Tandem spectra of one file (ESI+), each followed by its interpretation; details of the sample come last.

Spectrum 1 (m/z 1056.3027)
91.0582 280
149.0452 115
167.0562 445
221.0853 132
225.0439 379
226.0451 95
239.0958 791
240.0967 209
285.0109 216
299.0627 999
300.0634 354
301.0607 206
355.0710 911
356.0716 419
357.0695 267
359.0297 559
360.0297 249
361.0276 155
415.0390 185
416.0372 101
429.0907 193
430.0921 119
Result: Reads as siloxane background ion. tR 15.1 min. Energy setting: 25.

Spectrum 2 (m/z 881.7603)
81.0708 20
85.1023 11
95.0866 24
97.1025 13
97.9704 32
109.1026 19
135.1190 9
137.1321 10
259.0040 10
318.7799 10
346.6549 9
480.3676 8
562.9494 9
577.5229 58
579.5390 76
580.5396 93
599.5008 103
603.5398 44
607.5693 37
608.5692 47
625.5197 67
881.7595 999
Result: Main product ions: 625.5197 C39H70NaO4+, 603.5398 C39H71O4+, 95.0866 C7H11+. Composition C55H102NaO6+; not identified further. Likely class: Glycerolipids. tR 15.0 min. Energy setting: 25.

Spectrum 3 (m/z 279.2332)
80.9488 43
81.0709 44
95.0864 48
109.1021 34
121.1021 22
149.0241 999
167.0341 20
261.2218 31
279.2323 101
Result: Composition C18H31O2+; not identified further. A better scan would help confirm this. Much of the strong signal is not assigned to this ion. The spectrum may be mixed. tR 15.2 min. Energy setting: 25.

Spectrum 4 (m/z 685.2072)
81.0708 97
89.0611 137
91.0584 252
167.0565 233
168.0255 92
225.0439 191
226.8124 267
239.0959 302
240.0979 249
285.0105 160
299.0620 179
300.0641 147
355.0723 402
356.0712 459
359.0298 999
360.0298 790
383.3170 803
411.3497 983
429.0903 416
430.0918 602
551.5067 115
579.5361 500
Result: Small ions: 89.0611 C4H9O2+, 81.0708 C6H9+. No formula scored well. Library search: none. tR 15.0 min. Energy setting: 25.

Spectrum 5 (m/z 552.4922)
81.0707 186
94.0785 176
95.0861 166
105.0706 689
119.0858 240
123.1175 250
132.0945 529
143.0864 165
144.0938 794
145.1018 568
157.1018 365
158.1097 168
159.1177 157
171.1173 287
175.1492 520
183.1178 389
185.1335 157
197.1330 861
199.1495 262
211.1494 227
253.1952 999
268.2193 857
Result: Small ions: 159.1177 C12H15+, 145.1018 C11H13+, 143.0864 C11H11+, 123.1175 C9H15+, 105.0706 C8H9+, 95.0861 C7H11+, 81.0707 C6H9+. No formula scored well. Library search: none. tR 15.1 min. Energy setting: 25.

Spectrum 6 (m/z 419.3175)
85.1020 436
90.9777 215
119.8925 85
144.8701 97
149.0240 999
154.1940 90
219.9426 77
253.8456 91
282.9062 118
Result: [M+H]+ of C26H42O4; probably Diisononyl phthalate, CC(C)CCCCCCOC(=O)c1ccccc1C(=O)OCCCCCCC(C)C or a near isomer. A better scan would help confirm this. tR 15.1 min. Energy setting: 25.
Candidates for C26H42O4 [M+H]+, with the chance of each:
- Diisononyl phthalate, CC(C)CCCCCCOC(=O)c1ccccc1C(=O)OCCCCCCC(C)C 0.35
- Dinonyl phthalate, CCCCCCCCCOC(=O)c1ccccc1C(=O)OCCCCCCCCC 0.07
- Octyl decyl phthalate, CCCCCCCCCCOC(=O)c1ccccc1C(=O)OCCCCCCCC 0.06
- bis(2-ethylheptyl) benzene-1,2-dicarboxylate, CCCCCC(CC)COC(=O)c1ccccc1C(=O)OCC(CC)CCCCC 0.03
- not listed 0.49

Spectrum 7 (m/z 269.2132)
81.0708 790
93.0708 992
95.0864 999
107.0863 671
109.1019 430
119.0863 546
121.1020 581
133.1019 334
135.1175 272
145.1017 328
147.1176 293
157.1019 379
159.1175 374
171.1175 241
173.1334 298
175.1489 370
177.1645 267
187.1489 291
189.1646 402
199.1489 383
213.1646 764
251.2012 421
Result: Fragments: 95.0864 C7H11+, 93.0708 C7H9+. Tentative composition C16H29O3+. The spectrum may be mixed. tR 15.1 min. Energy setting: 25.

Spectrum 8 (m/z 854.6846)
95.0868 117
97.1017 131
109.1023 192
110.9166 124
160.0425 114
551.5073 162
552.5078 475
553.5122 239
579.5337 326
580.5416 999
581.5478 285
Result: Small ions: 109.1023 C8H13+, 97.1017 C7H13+, 95.0868 C7H11+. No formula scored well. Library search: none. tR 14.9 min. Energy setting: 25.

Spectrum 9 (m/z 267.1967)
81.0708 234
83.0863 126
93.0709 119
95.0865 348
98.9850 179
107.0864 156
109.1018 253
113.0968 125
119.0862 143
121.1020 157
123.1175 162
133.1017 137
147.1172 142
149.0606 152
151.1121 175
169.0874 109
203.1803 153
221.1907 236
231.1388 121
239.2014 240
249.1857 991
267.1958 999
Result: Neutral losses: CH2O2 to 221.1907, CH2O2 + H2O to 203.1803. Small ions: 133.1017 C10H13+, 123.1175 C9H15+, 119.0862 C9H11+, 109.1018 C8H13+, 107.0864 C8H11+, 95.0865 C7H11+, 83.0863 C6H11+, 81.0708 C6H9+. No formula scored well. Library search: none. tR 15.1 min. Energy setting: 25.

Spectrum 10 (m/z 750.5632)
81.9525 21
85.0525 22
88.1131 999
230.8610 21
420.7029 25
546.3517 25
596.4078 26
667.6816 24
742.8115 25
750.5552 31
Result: Small ions: 88.1131 C5H14N+. Ranked ion formulas (unconfirmed): C54H72NO+, score 0.10. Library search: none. tR 14.9 min. Energy setting: 25.

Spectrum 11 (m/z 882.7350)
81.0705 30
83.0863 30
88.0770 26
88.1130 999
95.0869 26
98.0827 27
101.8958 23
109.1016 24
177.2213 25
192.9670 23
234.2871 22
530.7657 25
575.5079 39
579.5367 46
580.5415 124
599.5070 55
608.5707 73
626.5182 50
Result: Tentative composition C52H101NO7P+. This ion alone may not settle the call. tR 15.0 min. Energy setting: 25.

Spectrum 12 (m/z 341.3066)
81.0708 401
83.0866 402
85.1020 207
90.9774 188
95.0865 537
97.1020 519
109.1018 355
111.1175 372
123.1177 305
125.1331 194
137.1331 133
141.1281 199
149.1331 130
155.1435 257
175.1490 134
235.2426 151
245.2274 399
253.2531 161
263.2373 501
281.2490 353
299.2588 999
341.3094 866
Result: Ion C21H41O3+, likely [M+H]+ of C21H40O3; structure open. tR 15.1 min. Energy setting: 25.

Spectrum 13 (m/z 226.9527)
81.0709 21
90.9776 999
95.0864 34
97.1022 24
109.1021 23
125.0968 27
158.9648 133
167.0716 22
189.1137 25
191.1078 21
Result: Probably not a sample metabolite as such: salt cluster ion, C3HO4F3Na3+. tR 14.9 min. Energy setting: 25.

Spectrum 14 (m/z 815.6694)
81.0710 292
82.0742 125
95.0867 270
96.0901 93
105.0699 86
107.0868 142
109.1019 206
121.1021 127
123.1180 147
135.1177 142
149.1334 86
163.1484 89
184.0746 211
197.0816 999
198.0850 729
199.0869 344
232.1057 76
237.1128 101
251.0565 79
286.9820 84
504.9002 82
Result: Small ions: 149.1334 C11H17+, 135.1177 C10H15+, 123.1180 C9H15+, 109.1019 C8H13+, 107.0868 C8H11+, 95.0867 C7H11+, 81.0710 C6H9+. No formula scored well. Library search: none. tR 15.0 min. Energy setting: 25.

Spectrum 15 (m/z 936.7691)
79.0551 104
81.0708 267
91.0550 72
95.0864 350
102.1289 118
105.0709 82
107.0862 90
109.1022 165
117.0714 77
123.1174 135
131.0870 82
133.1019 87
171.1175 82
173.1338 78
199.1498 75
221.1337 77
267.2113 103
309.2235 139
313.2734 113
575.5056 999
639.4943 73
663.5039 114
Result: Tentative composition C59H102NO7+. tR 15.0 min. Energy setting: 25.

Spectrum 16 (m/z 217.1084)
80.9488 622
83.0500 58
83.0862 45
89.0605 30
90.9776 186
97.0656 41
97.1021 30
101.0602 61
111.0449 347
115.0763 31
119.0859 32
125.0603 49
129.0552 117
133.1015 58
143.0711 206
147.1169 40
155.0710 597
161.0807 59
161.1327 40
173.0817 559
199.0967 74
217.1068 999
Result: Small ions: 115.0763 C6H11O2+, 111.0449 C6H7O2+, 101.0602 C5H9O2+, 97.0656 C6H9O+, 83.0862 C6H11+, 83.0500 C5H7O+. No formula scored well. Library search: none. The spectrum may be mixed. tR 14.9 min. Energy setting: 25.

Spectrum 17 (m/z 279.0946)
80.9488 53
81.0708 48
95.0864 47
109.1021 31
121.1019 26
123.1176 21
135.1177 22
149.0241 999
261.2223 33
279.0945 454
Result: Tentative composition C18H16OP+. A better scan would help confirm this. Much of the strong signal is not assigned to this ion. The spectrum may be mixed. tR 15.0 min. Energy setting: 25.

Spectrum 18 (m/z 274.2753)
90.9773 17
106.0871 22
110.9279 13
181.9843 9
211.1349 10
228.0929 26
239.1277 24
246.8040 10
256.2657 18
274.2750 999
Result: Neutral losses: H2O to 256.2657. Composition C16H36NO2+; not identified further. tR 15.1 min. Energy setting: 25.

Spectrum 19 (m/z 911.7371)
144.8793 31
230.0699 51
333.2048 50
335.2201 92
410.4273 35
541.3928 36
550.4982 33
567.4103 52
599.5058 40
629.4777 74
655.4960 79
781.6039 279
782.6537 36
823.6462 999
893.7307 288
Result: Neutral losses: H2O to 893.7307. Tentative composition C55H100NaO8+. tR 14.9 min. Energy setting: 25.

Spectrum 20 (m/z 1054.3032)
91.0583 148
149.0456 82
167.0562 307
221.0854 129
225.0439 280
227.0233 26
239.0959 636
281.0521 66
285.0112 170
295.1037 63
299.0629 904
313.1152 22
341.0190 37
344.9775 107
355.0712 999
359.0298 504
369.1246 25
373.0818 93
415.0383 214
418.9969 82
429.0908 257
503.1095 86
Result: Reads as siloxane background ion. tR 15.1 min. Energy setting: 25.

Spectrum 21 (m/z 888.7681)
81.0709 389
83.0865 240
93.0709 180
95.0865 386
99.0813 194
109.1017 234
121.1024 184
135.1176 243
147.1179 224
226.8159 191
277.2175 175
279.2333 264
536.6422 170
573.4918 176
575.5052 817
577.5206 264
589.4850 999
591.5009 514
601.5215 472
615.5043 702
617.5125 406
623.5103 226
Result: Composition C55H102NO7+; not identified further. Likely class: Glycerolipids. tR 15.2 min. Energy setting: 25.

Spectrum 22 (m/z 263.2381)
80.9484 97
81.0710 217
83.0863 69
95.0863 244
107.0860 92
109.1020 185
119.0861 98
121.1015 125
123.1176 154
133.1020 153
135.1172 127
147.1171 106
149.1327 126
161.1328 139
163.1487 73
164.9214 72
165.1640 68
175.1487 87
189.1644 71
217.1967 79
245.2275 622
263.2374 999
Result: Neutral losses: H2O to 245.2275, C2H6O to 217.1967. Ranked ion formulas (unconfirmed): C18H31O+, score 0.95. Under C18H31O+: assigned ions: 245.2275 C18H29+, 109.1020 C8H13+, 95.0863 C7H11+, 81.0710 C6H9+. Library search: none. tR 15.0 min. Energy setting: 25.

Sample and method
Sample origin: Mus musculus
MS platform: Thermo Q Exactive Plus Orbitrap
Genotype: LBP overexpression knock-in (LBP KI/KI)
Material: liver
Time: 16 weeks
Method: positive mode, reversed phase C18
Treatment: high-fat diet
This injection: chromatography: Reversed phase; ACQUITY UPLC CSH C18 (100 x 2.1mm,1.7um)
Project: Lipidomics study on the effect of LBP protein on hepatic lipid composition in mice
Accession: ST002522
